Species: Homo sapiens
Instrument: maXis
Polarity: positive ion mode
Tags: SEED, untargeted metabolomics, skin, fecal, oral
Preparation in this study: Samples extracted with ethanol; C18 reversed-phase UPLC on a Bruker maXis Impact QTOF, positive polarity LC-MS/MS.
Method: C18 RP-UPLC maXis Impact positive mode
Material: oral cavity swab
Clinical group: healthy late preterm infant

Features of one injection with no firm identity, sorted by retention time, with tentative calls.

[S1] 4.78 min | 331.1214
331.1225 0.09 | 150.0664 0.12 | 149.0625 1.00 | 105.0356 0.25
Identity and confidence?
Likely formula C18H18O6 ([M+H]+, ion C18H19O6+). Some main peaks are unassigned, so the spectrum may be mixed.

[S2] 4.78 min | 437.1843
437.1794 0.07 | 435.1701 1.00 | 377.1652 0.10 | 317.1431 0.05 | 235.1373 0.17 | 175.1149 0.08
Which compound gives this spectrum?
Best ion formula, uncertain: C20H30NaO9+. A better scan would help confirm this. Some main peaks are unassigned, so the spectrum may be mixed.

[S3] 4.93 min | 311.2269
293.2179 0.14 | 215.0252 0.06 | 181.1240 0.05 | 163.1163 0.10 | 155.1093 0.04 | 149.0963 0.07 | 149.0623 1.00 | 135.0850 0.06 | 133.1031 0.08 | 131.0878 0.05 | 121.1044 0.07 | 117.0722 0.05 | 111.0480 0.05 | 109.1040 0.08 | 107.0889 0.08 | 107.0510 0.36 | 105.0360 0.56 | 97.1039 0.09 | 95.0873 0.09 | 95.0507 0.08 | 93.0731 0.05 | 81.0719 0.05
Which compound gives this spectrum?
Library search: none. No confident formula. Neutral losses: H2O to 293.2179. By mass alone: 95.0873 C7H11+, 81.0719 C6H9+.

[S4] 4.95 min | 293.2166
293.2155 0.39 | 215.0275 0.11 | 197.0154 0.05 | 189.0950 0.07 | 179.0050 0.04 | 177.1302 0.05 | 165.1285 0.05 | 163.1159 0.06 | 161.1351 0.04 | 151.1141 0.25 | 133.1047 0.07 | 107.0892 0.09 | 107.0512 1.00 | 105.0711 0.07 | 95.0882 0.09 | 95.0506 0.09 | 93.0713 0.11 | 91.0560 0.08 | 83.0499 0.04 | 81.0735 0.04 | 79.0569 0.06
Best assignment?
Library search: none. No confident formula. By mass alone: 151.1141 C10H15O+, 93.0713 C7H9+.

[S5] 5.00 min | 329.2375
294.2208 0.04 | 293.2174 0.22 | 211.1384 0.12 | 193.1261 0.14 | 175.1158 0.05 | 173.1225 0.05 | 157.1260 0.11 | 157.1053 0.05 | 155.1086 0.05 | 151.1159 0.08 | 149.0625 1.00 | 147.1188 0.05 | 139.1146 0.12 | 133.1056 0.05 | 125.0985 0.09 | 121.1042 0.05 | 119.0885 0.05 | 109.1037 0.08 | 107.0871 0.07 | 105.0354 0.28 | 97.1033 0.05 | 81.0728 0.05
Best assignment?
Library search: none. No confident formula. Neutral losses: 2 H2O to 293.2174. By mass alone: 125.0985 C8H13O+, 107.0871 C8H11+.

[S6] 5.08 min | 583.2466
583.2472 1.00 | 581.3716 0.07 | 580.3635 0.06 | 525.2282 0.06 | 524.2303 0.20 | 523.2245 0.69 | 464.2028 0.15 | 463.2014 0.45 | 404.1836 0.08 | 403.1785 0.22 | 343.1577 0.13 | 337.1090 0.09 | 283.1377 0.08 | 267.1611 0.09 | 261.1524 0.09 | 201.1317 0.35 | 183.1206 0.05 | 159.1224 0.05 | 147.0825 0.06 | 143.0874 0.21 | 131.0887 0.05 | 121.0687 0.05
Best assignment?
Best ion formula, uncertain: C28H39O13+. A better scan would help confirm this.

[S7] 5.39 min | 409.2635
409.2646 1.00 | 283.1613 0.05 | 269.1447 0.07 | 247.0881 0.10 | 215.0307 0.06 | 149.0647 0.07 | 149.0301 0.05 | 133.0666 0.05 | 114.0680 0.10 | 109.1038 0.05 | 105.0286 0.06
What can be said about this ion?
Best ion formula, uncertain: C23H37O6+. A better scan would help confirm this.

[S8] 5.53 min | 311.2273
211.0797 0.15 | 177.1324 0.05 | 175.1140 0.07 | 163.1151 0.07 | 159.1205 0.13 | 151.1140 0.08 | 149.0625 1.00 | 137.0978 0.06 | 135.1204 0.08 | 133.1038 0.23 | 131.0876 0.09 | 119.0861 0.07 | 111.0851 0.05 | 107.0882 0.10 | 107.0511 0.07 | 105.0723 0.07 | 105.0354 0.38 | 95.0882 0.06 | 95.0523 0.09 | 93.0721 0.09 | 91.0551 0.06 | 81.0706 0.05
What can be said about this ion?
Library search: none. No confident formula. By mass alone: 151.1140 C10H15O+, 93.0721 C7H9+.

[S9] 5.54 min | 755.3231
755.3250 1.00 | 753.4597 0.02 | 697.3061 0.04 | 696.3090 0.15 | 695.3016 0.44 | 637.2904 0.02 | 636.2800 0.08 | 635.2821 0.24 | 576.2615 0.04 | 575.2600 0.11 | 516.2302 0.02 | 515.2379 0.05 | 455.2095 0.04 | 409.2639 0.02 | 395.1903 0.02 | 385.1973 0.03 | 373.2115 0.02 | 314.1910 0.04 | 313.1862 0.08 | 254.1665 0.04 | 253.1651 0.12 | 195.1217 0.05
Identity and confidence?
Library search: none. No confident formula. Neutral losses: C2H4O2 to 695.3016, C6H12O6 to 575.2600.

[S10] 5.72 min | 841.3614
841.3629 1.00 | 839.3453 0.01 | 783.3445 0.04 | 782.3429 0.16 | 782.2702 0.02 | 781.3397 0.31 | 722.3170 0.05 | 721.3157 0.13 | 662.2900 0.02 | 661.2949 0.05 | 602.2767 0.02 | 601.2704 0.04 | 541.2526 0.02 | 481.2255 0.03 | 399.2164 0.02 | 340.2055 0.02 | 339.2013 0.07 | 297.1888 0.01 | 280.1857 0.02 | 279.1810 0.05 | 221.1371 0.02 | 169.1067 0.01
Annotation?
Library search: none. No confident formula. Neutral losses: C2H4O2 to 781.3397, C6H12O6 to 661.2949.

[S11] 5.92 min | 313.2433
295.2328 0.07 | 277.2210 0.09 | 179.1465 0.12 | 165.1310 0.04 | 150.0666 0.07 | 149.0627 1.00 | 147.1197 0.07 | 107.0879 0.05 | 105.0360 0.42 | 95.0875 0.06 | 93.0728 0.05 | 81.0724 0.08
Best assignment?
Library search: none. No confident formula. By mass alone: 107.0879 C8H11+, 95.0875 C7H11+.

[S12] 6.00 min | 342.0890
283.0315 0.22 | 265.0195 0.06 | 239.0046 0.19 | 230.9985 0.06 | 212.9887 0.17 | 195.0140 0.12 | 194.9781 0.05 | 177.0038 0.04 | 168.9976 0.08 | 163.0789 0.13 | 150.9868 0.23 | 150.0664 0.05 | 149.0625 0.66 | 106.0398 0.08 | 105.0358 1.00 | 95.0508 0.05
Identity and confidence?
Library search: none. Tentative formulas, best first: C11H21ClN3O5S+, score 0.39.

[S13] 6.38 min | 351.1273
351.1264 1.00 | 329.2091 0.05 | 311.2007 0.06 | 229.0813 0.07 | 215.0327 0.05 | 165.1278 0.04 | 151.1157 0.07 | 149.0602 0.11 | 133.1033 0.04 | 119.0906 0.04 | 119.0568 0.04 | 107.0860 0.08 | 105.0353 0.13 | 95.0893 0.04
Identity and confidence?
Best ion formula, uncertain: C21H19O5+. A better scan would help confirm this.

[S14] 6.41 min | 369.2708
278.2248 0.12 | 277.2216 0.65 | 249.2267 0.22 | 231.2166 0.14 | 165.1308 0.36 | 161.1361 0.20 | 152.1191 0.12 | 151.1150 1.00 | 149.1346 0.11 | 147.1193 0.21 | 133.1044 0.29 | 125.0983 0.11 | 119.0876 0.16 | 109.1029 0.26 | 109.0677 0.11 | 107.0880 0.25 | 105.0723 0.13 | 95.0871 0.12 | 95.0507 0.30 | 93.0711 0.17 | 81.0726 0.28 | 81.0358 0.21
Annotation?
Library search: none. No confident formula. By mass alone: 149.1346 C11H17+, 109.1029 C8H13+, 95.0871 C7H11+, 93.0711 C7H9+, 81.0358 C5H5O+.

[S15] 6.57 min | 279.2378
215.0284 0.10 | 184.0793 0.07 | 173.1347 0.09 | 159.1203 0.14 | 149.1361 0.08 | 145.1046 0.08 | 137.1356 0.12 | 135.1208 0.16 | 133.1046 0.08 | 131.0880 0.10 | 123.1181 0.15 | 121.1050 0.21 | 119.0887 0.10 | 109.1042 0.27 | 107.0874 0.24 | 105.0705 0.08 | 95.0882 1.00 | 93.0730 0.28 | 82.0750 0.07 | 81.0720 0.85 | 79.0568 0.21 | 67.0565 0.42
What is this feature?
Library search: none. No confident formula. By mass alone: 67.0565 C5H7+.

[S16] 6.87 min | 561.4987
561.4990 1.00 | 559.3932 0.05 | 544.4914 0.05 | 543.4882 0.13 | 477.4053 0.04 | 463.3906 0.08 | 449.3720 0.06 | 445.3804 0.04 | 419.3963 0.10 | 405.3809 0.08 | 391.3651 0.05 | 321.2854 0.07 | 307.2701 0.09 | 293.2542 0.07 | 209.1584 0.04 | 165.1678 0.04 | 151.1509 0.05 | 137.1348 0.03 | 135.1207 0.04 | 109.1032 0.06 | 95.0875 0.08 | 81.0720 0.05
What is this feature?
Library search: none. No confident formula. Neutral losses: H2O to 543.4882. By mass alone: 137.1348 C10H17+, 109.1032 C8H13+, 95.0875 C7H11+, 81.0720 C6H9+.

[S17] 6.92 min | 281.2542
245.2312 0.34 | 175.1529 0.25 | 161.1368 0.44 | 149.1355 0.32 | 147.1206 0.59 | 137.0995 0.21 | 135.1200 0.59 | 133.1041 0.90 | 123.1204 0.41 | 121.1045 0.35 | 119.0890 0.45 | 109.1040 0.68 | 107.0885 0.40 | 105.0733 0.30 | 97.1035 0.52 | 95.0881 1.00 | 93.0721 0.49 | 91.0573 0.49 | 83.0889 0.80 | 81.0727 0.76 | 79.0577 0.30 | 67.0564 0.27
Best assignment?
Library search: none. No confident formula. By mass alone: 67.0564 C5H7+.

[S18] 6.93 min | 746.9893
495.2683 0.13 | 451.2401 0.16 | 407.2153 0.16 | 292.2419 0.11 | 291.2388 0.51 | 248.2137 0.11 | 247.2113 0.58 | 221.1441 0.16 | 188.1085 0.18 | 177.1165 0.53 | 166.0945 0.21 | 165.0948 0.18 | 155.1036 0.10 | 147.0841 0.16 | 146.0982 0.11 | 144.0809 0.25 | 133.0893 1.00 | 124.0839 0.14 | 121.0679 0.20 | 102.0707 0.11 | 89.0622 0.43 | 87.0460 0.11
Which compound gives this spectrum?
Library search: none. No confident formula. By mass alone: 87.0460 C4H7O2+.

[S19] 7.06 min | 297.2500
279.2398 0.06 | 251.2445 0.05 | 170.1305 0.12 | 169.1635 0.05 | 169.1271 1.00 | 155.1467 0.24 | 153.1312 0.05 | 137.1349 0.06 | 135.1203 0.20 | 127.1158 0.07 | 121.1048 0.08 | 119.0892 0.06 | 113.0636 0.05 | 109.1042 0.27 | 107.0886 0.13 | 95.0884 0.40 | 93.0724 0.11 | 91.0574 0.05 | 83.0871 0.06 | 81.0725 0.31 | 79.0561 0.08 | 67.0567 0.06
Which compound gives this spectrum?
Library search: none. No confident formula. By mass alone: 83.0871 C6H11+, 79.0561 C6H7+.

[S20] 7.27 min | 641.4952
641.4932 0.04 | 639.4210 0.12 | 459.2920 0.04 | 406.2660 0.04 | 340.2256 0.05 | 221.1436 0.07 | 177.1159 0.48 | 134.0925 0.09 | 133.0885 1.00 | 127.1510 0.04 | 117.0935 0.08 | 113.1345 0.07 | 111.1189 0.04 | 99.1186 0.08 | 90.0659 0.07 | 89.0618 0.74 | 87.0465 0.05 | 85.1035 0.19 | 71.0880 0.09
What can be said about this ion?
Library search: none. No confident formula. By mass alone: 117.0935 C6H13O2+, 113.1345 C8H17+, 99.1186 C7H15+, 89.0618 C4H9O2+, 85.1035 C6H13+.

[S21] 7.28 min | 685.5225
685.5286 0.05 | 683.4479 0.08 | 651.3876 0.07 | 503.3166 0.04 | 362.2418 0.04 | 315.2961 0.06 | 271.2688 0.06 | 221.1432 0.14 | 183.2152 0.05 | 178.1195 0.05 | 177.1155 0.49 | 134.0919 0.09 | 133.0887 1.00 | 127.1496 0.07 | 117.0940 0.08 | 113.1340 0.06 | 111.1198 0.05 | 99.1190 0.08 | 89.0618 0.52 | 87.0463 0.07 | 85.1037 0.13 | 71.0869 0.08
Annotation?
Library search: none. No confident formula. By mass alone: 127.1496 C9H19+, 99.1190 C7H15+, 89.0618 C4H9O2+, 87.0463 C4H7O2+, 71.0869 C5H11+.

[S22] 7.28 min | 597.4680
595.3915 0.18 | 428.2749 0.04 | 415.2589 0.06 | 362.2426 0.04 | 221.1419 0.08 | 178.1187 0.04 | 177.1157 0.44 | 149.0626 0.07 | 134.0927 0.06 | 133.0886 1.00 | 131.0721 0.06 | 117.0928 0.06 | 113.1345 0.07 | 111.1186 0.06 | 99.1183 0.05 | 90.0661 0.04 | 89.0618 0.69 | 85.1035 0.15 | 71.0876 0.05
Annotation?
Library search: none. No confident formula. By mass alone: 113.1345 C8H17+, 111.1186 C8H15+, 89.0618 C4H9O2+, 85.1035 C6H13+, 71.0876 C5H11+.
